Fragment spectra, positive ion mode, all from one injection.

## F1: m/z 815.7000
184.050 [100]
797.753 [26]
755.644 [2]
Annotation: A weak lead: SM 42:1;O2, C47H95N2O6P, [M+H]+. Eluted at 24.6 min.

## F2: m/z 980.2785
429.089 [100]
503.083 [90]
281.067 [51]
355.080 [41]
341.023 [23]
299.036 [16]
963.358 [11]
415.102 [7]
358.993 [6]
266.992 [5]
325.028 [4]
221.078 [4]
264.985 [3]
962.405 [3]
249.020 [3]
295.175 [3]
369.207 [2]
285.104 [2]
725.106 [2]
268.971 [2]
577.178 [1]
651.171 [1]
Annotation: Likely formula C45H51NO22 ([M+Na]+, ion C45H51NNaO22+). This scan alone may not settle the call. Eluted at 24.6 min.
Peaks:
- 281.067: C13H13O7+

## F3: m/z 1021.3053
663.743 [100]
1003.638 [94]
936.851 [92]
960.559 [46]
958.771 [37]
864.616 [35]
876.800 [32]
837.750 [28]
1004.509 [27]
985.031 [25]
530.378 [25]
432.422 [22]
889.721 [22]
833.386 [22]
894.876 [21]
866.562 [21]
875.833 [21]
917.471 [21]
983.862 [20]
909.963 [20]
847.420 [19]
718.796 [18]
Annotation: Tentative composition C47H54N2NaO22+. Another ion of the same compound would help confirm this. Much of the strong signal is not assigned to this ion. Eluted at 24.6 min.

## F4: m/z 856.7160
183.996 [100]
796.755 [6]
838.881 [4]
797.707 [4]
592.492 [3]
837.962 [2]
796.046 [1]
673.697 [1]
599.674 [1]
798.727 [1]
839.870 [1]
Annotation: Tentative composition C50H99NO7P+. This scan alone may not settle the call. Eluted at 24.7 min.

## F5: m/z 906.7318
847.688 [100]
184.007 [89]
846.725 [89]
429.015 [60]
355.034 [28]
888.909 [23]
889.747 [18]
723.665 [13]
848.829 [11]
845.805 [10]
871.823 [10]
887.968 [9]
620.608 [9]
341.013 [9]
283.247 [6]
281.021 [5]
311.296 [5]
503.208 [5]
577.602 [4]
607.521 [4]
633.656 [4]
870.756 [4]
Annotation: Tentative composition C54H101NO7P+. This scan alone may not settle the call. Eluted at 24.8 min.

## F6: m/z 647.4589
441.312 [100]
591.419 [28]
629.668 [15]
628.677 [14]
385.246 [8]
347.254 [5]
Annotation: Tentative composition C42H64O3P+. This scan alone may not settle the call. Eluted at 24.8 min.

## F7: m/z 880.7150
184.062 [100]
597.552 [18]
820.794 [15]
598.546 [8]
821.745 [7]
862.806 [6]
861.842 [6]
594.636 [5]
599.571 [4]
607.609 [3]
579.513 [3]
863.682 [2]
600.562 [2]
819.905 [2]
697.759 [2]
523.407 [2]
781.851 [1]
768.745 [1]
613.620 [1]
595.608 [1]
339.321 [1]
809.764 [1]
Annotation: Likely the lipid PC O-44:4 (C52H98NO7P, [M+H]+). This scan alone may not settle the call. Eluted at 24.8 min.
Peaks:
- 184.062: C8H10NO4+

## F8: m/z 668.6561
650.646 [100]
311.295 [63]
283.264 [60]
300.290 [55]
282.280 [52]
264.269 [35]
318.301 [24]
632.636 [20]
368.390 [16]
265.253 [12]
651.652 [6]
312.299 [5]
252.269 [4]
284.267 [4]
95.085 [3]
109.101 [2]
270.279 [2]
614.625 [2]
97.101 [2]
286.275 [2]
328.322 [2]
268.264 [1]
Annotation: Likely the lipid Cer 42:0;O3 (C42H85NO4, [M+H]+). Eluted at 24.8 min.
Peaks:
- 252.269: C17H34N+
- 264.269: C18H34N+
- 265.253: C18H33O+
- 282.280: C18H36NO+
- 283.264: C18H35O2+
- 300.290: C18H38NO2+
- 311.295: C20H39O2+
- 318.301: C18H40NO3+
- 368.390: C24H50NO+
- 632.636: C42H82NO2+ loss of 2 H2O
- 650.646: C42H84NO3+ loss of H2O

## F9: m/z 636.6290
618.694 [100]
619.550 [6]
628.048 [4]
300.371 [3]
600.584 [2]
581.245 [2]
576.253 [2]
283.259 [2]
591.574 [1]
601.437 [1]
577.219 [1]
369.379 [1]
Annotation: Likely inorganic or metal-containing ion. Eluted at 24.9 min.

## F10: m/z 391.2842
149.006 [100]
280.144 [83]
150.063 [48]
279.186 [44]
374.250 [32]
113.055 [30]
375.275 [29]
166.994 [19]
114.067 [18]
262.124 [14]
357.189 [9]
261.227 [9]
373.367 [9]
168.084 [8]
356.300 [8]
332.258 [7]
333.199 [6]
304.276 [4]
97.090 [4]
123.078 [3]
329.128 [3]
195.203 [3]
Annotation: The ion is C24H39O4+. This scan alone may not settle the call. Much of the strong signal is not assigned to this ion. Eluted at 25.0 min.

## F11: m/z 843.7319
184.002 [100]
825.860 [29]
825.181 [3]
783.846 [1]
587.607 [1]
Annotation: A weak lead: SM 44:0;O3, C49H101N2O7P, [M+H-H2O]+. Eluted at 25.0 min.
Peaks:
- 184.002: C3H7NO6P+

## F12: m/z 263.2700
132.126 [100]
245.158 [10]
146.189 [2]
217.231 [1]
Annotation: Tentative composition C14H35N2O2+. This scan alone may not settle the call. Eluted at 25.1 min.

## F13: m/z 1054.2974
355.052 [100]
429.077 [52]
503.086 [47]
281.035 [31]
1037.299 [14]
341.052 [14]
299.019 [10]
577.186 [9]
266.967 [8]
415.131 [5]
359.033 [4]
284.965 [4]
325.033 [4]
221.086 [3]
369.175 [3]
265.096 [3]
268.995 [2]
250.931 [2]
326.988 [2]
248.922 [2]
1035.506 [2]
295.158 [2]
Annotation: Likely siloxane background ion. This scan alone may not settle the call. Eluted at 25.1 min.

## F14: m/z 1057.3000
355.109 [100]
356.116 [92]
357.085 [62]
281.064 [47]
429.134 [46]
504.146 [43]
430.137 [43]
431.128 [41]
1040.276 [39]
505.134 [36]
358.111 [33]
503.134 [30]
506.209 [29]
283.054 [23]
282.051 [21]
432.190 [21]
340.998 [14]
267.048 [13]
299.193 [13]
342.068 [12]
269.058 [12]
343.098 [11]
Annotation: Likely siloxane background ion. This scan alone may not settle the call. Eluted at 25.1 min.

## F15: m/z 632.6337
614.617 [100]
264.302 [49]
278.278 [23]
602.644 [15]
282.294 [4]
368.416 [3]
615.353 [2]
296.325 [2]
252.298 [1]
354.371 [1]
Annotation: Tentative composition C42H82NO2+. This scan alone may not settle the call. Eluted at 25.2 min.

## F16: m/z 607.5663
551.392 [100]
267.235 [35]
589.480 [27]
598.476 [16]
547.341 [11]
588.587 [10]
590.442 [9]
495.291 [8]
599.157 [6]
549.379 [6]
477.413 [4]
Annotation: The ion is C39H75O4+. This scan alone may not settle the call. Eluted at 25.2 min.

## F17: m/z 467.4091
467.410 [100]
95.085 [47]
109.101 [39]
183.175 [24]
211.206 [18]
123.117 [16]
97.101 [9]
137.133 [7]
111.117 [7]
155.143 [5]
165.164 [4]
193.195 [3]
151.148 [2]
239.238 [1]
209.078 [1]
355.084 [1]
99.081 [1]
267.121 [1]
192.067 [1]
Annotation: Tentative composition C29H55O4+. Likely class: Glycerolipids. Eluted at 25.2 min.
Peaks:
- 95.085: C7H11+
- 97.101: C7H13+
- 109.101: C8H13+
- 111.117: C8H15+
- 123.117: C9H15+
- 137.133: C10H17+
- 155.143: C10H19O+
- 165.164: C12H21+
- 183.175: C12H23O+
- 193.195: C14H25+
- 211.206: C14H27O+
- 467.410: C29H55O4+ (precursor)

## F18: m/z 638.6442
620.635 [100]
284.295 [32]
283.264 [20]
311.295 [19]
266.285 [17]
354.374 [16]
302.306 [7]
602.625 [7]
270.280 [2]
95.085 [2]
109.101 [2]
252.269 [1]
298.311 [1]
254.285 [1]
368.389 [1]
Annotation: Likely the lipid Cer 41:0;O2 (C41H83NO3, [M+H]+). Eluted at 25.2 min.
Peaks:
- 266.285: C18H36N+
- 283.264: C18H35O2+
- 284.295: C18H38NO+
- 302.306: C18H40NO2+
- 311.295: C20H39O2+
- 354.374: C23H48NO+
- 602.625: C41H80NO+ loss of 2 H2O
- 620.635: C41H82NO2+ loss of H2O

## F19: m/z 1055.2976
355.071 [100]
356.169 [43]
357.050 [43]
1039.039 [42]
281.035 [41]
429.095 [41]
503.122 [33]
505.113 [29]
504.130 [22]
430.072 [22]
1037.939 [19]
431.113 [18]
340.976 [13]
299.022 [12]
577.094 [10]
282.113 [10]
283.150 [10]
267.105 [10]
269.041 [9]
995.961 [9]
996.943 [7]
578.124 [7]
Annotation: Likely siloxane background ion. This scan alone may not settle the call. Eluted at 25.3 min.

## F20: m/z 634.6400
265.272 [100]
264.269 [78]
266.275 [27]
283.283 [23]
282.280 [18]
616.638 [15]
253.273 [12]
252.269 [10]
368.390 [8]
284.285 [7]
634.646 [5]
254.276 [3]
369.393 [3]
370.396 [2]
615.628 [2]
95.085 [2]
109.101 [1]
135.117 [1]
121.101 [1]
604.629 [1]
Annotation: Tentative composition C42H82NO2+. The selected precursor is its M+2 isotope peak. Eluted at 25.3 min.

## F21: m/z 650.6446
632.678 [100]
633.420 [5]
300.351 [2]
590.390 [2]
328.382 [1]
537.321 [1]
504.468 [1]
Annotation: Tentative composition C42H84NO3+. Much of the strong signal is not assigned to this ion. Eluted at 25.4 min.

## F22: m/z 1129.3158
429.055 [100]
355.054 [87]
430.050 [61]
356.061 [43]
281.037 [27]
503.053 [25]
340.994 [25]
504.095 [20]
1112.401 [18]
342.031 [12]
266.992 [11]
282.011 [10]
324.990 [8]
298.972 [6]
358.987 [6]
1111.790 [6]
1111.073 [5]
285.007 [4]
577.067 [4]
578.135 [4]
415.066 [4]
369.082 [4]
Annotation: Likely siloxane background ion. This scan alone may not settle the call. Eluted at 25.5 min.

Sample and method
Mass spectrometer: LTQ Velos ETD
Method: LC-MS/MS lipidomics positive mode
Run type: pooled QC
Title: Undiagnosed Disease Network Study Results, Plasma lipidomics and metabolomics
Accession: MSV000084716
